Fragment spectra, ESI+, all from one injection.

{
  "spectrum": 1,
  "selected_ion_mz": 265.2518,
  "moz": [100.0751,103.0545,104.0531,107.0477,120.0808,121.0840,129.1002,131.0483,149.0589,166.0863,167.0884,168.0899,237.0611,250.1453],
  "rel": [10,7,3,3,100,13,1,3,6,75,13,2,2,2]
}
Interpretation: Formula: undetermined. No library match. Observed at 0.6 min.

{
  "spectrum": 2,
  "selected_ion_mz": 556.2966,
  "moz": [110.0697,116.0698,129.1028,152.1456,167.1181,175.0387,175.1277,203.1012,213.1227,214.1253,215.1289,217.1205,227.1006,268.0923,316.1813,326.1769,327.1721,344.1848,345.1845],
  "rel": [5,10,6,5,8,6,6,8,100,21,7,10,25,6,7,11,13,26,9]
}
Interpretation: Small ions: 167.1181 C9H15N2O+, 129.1028 C6H13N2O+, 116.0698 C5H10NO2+. Formula: undetermined. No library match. Observed at 3.2 min.

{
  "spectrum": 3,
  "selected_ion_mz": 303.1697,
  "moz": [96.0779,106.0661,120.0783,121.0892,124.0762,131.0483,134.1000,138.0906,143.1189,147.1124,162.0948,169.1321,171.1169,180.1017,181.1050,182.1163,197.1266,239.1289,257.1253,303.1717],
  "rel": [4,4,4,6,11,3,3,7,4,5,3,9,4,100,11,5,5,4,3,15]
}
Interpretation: Ion formula probably C17H23N2O3+. Estimated probability 0.53. Observed at 3.5 min.
Peak assignments: 124.0762 C7H10NO+; 138.0906 C8H12NO+; 147.1124 C6H15N2O2+; 171.1169 C13H15+; 180.1017 C10H14NO2+; 182.1163 C10H16NO2+; 303.1717 C17H23N2O3+ (precursor)

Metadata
Source: Homo sapiens
Mass spectrometer: maXis
Study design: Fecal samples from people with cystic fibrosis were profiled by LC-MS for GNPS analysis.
Run details: material: feces; clinical group: cystic fibrosis
Study: CF Fecal study
Repository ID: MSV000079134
